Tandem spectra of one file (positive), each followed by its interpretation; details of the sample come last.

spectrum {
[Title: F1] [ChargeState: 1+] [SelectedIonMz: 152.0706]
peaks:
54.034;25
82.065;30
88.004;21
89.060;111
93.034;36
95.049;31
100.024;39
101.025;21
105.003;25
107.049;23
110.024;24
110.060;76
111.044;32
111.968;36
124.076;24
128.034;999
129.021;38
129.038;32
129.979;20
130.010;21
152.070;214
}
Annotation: Ion formula C8H10NO2+; adduct and structure open. Much of the strong signal is not assigned to this ion. Elutes at 86 s.

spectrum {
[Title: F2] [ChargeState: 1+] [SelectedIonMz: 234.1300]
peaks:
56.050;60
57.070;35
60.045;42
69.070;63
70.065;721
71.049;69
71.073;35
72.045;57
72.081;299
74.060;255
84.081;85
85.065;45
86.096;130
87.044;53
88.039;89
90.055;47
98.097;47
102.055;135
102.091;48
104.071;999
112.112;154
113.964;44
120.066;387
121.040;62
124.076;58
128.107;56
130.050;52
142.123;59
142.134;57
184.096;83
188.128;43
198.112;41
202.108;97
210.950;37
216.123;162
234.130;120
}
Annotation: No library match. No formula scored well. By mass alone: 84.081 C5H10N+, 72.081 C4H10N+, 70.065 C4H8N+, 69.070 C5H9+, 56.050 C3H6N+. Often a marker: 70.065 (proline immonium); isomers are possible. Elutes at 91 s.

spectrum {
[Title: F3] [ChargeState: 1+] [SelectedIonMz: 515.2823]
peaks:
70.065;348 C4H8N+
86.097;244 C5H12N+
130.050;70 C5H8NO3+
147.076;327 C5H11N2O3+
159.077;23
227.103;64
244.129;999 C10H18N3O4+
245.132;38
}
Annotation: [M+H]+ of C22H38N6O8; a weak lead is CC(C)CC(N)C(=O)NC(CO)C(=O)N1CCCC1C(=O)NC(C)C(=O)NC(CCC(N)=O)C(=O)O or something close to it. Elutes at 85 s.

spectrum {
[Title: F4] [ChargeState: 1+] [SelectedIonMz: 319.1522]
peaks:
69.070;22
70.065;37
72.081;49 C4H10N+
84.044;27
84.081;30
86.096;407 C5H12N+
87.055;26
88.039;40
90.055;23
102.055;55 C4H8NO2+
130.050;27
130.065;60 C9H8N+ (C5H11N5O3 lost)
134.045;72
137.107;25
144.102;85 C7H14NO2+ (C7H5N5O lost)
146.060;29
148.060;72
158.118;999 C8H16NO2+ (C6H3N5O lost)
159.091;20
159.121;34
186.112;92 C9H16NO3+ (C5H3N5 lost)
188.071;147 C11H10NO2+ (C3H9N5O lost)
201.123;28
205.098;26
231.108;21
243.077;31
260.103;24
285.086;46
302.113;40
}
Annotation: Ion formula probably C14H19N6O3+. A better scan would help confirm this. Elutes at 88 s.

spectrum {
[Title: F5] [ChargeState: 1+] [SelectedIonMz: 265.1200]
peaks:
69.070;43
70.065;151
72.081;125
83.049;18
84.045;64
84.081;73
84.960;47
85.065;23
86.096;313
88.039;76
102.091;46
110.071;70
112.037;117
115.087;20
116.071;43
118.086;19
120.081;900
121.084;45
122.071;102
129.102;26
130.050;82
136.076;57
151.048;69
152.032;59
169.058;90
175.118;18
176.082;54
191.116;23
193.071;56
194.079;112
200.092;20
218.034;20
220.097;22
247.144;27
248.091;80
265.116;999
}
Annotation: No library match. Tentative formulas, best first: C13H18ClN4+ 0.13. By mass alone: 136.076 C8H10NO+, 130.050 C5H8NO3+, 120.081 C8H10N+, 88.039 C3H6NO2+, 86.096 C5H12N+, 84.081 C5H10N+, 84.045 C4H6NO+, 72.081 C4H10N+, 70.065 C4H8N+. Often a marker: 120.081 (phenylalanine immonium), 86.096 (leucine or isoleucine immonium), 70.065 (proline immonium); isomers are possible. Elutes at 89 s.

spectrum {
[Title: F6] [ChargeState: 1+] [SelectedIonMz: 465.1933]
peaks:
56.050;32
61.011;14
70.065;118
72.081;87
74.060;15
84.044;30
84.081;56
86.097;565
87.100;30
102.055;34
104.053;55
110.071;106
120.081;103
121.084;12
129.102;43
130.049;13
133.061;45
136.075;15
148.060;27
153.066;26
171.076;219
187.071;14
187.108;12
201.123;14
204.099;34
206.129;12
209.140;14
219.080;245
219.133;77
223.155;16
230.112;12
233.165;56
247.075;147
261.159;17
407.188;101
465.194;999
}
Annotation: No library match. No formula scored well. By mass alone: 171.076 C7H11N2O3+, 120.081 C8H10N+, 102.055 C4H8NO2+, 86.097 C5H12N+, 84.081 C5H10N+, 84.044 C4H6NO+, 72.081 C4H10N+, 70.065 C4H8N+, 56.050 C3H6N+. Often a marker: 120.081 (phenylalanine immonium), 86.097 (leucine or isoleucine immonium), 70.065 (proline immonium); isomers are possible. Elutes at 94 s.

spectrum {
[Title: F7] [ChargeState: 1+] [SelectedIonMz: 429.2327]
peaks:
70.065;999 C4H8N+
72.081;400 C4H10N+
73.029;316 C3H5O2+
81.034;267 C5H5O+
83.049;103 C5H7O+
84.045;119 C4H6NO+
84.081;279 C5H10N+
86.096;489 C5H12N+
87.044;171 C4H7O2+
89.060;184 C4H9O2+
95.049;145 C6H7O+
97.065;94 C6H9O+
99.044;188 C5H7O2+
102.055;60 C4H8NO2+
109.065;58 C7H9O+
110.071;87 C5H8N3+
111.044;427 C6H7O2+
112.076;89 C6H10NO+
113.060;238 C6H9O2+
114.091;49 C6H12NO+
116.071;90 C5H10NO2+
129.102;369 C6H13N2O+
130.050;62 C5H8NO3+
137.060;125 C8H9O2+
140.107;74 C8H14NO+
155.070;444 C8H11O3+
157.086;53 C8H13O3+
169.133;50 C9H17N2O+
173.092;106 C7H13N2O3+
187.108;104 C8H15N2O3+
199.096;360 C10H15O4+
203.103;114 C8H15N2O4+
217.118;260 C9H17N2O4+
229.155;189 C11H21N2O3+
245.150;59 C11H21N2O4+ (C8H12N2O3 lost)
429.237;152 C19H33N4O7+ (precursor)
}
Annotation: Ion C19H33N4O7+, likely [M+H]+ of C19H32N4O7; structure open. A better scan would help confirm this. Elutes at 94 s.

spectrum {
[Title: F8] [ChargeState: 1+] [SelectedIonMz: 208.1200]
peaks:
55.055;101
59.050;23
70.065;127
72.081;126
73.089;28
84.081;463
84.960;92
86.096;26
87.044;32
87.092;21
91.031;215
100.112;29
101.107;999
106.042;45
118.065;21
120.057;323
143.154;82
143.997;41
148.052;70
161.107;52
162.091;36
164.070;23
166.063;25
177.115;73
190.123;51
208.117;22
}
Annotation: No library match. No formula scored well. By mass alone: 161.107 C10H13N2+, 143.154 C8H19N2+, 101.107 C5H13N2+, 84.081 C5H10N+, 72.081 C4H10N+, 70.065 C4H8N+, 55.055 C4H7+. Often a marker: 84.081 (lysine or pipecolate immonium); isomers are possible. Elutes at 93 s.

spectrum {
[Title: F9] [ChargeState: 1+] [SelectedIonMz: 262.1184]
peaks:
56.050;87 C3H6N+
69.070;101 C5H9+ (C8H7N3O3 lost)
70.065;122 C4H8N+ (C9H8N2O3 lost)
72.081;71 C4H10N+ (C9H6N2O3 lost)
84.045;104 C4H6NO+ (C9H10N2O2 lost)
84.081;434 C5H10N+ (C8H6N2O3 lost)
85.040;80 C3H5N2O+ (C10H11NO2 lost)
85.065;73 C5H9O+ (C8H7N3O2 lost)
86.097;130 C5H12N+ (C8H4N2O3 lost)
87.026;200
88.039;43 C3H6NO2+ (C10H10N2O lost)
102.055;107 C4H8NO2+ (C9H8N2O lost)
102.091;106 C5H12NO+ (C8H4N2O2 lost)
104.053;171
114.091;99 C6H12NO+ (C7H4N2O2 lost)
115.021;607
116.071;403 C5H10NO2+ (C8H6N2O lost)
120.081;430 C8H10N+ (C5H6N2O3 lost)
128.107;999
129.102;53
130.050;122 C5H8NO3+ (C8H8N2 lost)
130.065;105 C9H8N+ (C4H8N2O3 lost)
130.086;157 C6H12NO2+ (C7H4N2O lost)
132.081;183 C9H10N+ (C4H6N2O3 lost)
144.102;178
146.060;77 C9H8NO+ (C4H8N2O2 lost)
148.060;45
148.097;205
159.092;41 C10H11N2+ (C3H5NO3 lost)
188.071;512 C11H10NO2+ (C2H6N2O lost)
205.097;173 C11H13N2O2+ (C2H3NO lost)
216.113;115 C12H14N3O+ (CH2O2 lost)
226.144;51
244.108;54 C13H14N3O2+ (H2O lost)
244.154;72
262.117;59 C13H16N3O3+ (precursor)
}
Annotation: Ion formula probably C13H16N3O3+. Elutes at 90 s.

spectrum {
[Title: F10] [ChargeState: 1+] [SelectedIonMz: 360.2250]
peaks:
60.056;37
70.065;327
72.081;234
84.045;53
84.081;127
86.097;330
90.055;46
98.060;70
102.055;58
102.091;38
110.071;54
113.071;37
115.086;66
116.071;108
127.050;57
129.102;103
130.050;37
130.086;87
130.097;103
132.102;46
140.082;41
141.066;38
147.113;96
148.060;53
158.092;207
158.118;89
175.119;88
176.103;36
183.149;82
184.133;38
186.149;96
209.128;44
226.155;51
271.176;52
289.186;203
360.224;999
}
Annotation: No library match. No formula scored well. By mass alone: 158.118 C8H16NO2+, 158.092 C6H12N3O2+, 147.113 C6H15N2O2+, 141.066 C6H9N2O2+, 140.082 C6H10N3O+, 130.097 C5H12N3O+, 130.050 C5H8NO3+, 127.050 C5H7N2O2+, 116.071 C5H10NO2+, 115.086 C5H11N2O+, 113.071 C5H9N2O+, 110.071 C5H8N3+, 102.055 C4H8NO2+, 98.060 C5H8NO+, 90.055 C3H8NO2+, 86.097 C5H12N+, 84.081 C5H10N+, 84.045 C4H6NO+, 72.081 C4H10N+, 70.065 C4H8N+. Often a marker: 110.071 (histidine immonium), 86.097 (leucine or isoleucine immonium), 84.081 (lysine or pipecolate immonium); isomers are possible. Elutes at 85 s.

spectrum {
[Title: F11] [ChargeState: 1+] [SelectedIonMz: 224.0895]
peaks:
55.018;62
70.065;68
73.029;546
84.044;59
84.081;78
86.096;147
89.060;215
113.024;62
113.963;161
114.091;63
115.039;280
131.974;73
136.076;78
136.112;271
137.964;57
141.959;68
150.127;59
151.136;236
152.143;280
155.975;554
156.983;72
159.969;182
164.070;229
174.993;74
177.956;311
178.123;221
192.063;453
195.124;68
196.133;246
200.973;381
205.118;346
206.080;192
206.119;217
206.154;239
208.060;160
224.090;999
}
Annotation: Ion formula probably C9H15NNaO4+. This ion alone may not settle the call. Elutes at 87 s.

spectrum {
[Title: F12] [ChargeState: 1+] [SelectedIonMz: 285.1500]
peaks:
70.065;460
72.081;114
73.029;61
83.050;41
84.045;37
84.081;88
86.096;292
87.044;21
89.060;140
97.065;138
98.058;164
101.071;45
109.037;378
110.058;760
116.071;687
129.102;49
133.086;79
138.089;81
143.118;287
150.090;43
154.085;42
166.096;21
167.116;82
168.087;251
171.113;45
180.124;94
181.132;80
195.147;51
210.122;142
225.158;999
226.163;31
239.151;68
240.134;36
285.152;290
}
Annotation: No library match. No formula scored well. By mass alone: 89.060 C4H9O2+, 84.081 C5H10N+, 73.029 C3H5O2+, 72.081 C4H10N+, 70.065 C4H8N+. Often a marker: 70.065 (proline immonium); isomers are possible. Elutes at 93 s.

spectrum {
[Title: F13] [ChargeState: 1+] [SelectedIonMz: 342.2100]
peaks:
60.056;209
69.070;25 C5H9+
70.065;261
72.081;64
81.034;134 C5H5O+
84.044;38
84.081;144
86.096;252
87.044;60 C4H7O2+
89.060;33 C4H9O2+
97.065;30 C6H9O+
98.060;125
103.039;49 C4H7O3+
110.071;57
112.087;45
114.102;23
115.087;47
116.070;154
129.102;35
130.097;42
133.086;29 C6H13O3+
140.082;301
140.107;396
158.092;205
165.139;54
166.123;635 C10H16NO+ (C4H16O7 lost)
167.126;26
168.102;97 C9H14NO2+ (C5H18O6 lost)
175.119;429
194.118;197 C11H16NO2+ (C3H16O6 lost)
200.139;33
208.144;91
236.139;54
271.177;59
283.165;53
342.213;999 C14H32NO8+ (precursor)
}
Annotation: Ion formula probably C14H32NO8+. A better scan would help confirm this. Elutes at 92 s.

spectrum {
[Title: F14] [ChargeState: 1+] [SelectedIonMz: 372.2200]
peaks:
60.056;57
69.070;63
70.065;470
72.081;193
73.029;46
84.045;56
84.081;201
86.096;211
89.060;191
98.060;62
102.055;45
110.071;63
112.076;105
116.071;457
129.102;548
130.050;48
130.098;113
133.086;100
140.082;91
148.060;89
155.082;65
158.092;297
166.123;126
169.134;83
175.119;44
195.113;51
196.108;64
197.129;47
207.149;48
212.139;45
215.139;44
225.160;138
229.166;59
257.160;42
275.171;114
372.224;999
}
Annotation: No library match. No formula scored well. By mass alone: 169.134 C9H17N2O+, 155.082 C7H11N2O2+, 140.082 C6H10N3O+, 130.050 C5H8NO3+, 116.071 C5H10NO2+, 102.055 C4H8NO2+, 89.060 C4H9O2+, 86.096 C5H12N+, 84.081 C5H10N+, 84.045 C4H6NO+, 73.029 C3H5O2+, 72.081 C4H10N+, 70.065 C4H8N+, 69.070 C5H9+. Often a marker: 89.060 (polyethylene glycol unit), 86.096 (leucine or isoleucine immonium), 84.081 (lysine or pipecolate immonium); isomers are possible. Elutes at 90 s.

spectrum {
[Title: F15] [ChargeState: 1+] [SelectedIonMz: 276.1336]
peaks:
70.065;24
72.081;47 C4H10N+
86.096;56 C5H12N+ (C9H6N2O3 lost)
99.055;89 C4H7N2O+ (C10H11NO2 lost)
130.065;43 C9H8N+ (C5H10N2O3 lost)
132.081;52 C9H10N+ (C5H8N2O3 lost)
146.060;123 C9H8NO+ (C5H10N2O2 lost)
154.123;23
159.092;40
172.133;27
187.086;41 C11H11N2O+ (C3H7NO2 lost)
188.071;999 C11H10NO2+ (C3H8N2O lost)
189.074;51
205.097;529 C11H13N2O2+ (C3H5NO lost)
206.101;24
230.129;48 C13H16N3O+ (CH2O2 lost)
258.123;21
276.134;103 C14H18N3O3+ (precursor)
}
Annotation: [M+H]+ of C14H17N3O3; probably Alanyl-tryptophan, CC(N)C(=O)NC(Cc1c[nH]c2ccccc12)C(=O)O or a near isomer. Class: Carboxylic acids and derivatives. Elutes at 90 s.
Chance of each structure for C14H17N3O3 [M+H]+: 74% Alanyl-tryptophan, CC(N)C(=O)NC(Cc1c[nH]c2ccccc12)C(=O)O; 26% none of these

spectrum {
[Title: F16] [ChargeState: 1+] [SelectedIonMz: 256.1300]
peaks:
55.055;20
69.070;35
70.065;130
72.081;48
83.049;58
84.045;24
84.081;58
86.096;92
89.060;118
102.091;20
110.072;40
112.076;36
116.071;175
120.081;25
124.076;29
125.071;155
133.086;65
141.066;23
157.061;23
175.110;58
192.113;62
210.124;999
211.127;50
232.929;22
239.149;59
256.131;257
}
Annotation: Ion formula probably C14H19NNaO2+. This ion alone may not settle the call. Elutes at 97 s.

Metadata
Source given for the study: environmental samples
Acquired on: Q Exactive
Preparation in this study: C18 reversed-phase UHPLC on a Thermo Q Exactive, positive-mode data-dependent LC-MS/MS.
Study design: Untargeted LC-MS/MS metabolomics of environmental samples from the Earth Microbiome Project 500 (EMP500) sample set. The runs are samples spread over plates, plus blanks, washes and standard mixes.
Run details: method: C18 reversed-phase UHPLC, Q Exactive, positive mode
Project: EMP 500 Metabolomics
